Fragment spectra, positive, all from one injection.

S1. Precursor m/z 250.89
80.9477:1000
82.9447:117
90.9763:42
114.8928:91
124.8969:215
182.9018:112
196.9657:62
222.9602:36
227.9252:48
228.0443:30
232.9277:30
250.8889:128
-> Likely inorganic or metal-containing ion. RT 37 s.

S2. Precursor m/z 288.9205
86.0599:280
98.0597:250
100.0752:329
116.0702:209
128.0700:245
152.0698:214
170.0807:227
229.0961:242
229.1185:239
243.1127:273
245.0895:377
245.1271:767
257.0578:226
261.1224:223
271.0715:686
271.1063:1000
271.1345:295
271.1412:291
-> Likely inorganic or metal-containing ion. This scan alone may not settle the call. RT 38 s.

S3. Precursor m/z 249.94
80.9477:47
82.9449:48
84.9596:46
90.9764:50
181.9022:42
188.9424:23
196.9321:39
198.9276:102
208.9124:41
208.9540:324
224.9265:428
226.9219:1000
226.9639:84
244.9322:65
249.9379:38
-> Likely inorganic or metal-containing ion. RT 36 s.

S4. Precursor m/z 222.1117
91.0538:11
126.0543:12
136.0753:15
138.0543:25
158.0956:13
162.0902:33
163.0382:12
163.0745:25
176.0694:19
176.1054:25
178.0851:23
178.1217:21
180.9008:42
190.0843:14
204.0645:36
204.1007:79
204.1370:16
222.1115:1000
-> Small ions: 158.0956 C11H12N+, 138.0543 C7H8NO2+, 136.0753 C8H10NO+, 126.0543 C6H8NO2+, 91.0538 C7H7+. Commonly read as 136.0753 (tyrosine immonium), though other structures fit. Formula: undetermined. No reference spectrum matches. RT 40 s.

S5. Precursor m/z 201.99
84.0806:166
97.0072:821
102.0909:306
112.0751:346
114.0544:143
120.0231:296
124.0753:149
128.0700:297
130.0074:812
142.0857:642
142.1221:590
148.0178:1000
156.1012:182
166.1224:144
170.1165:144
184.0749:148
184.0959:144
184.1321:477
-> Formula: undetermined. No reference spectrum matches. RT 38 s.

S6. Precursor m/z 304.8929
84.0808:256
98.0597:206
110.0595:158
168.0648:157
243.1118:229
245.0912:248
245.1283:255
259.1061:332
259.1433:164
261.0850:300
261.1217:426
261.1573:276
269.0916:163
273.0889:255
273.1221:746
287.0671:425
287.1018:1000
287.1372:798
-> Small ions: 98.0597 C5H8NO+, 84.0808 C5H10N+. Commonly read as 84.0808 (lysine or pipecolate immonium), though other structures fit. Formula: undetermined. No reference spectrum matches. RT 38 s.

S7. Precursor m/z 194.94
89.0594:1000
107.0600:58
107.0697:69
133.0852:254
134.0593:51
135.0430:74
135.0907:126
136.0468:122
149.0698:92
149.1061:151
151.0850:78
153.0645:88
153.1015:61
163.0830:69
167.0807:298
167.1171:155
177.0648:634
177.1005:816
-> Formula: undetermined. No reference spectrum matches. RT 39 s.

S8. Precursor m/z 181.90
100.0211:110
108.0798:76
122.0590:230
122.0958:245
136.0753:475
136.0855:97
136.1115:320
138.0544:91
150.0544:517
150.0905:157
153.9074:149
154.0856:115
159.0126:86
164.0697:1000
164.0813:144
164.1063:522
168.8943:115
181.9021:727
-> Likely inorganic or metal-containing ion. This scan alone may not settle the call. RT 38 s.

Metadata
Source given for the study: environmental samples
Mass spectrometer: Q Exactive
Study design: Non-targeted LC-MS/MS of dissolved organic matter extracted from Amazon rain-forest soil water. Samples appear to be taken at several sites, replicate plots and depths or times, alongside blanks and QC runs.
This injection: method: C18 reverse phase, positive mode, Q Exactive; material: soil dissolved organic matter; extract: solid phase extraction (PPL), methanol
Title: Soil DOM
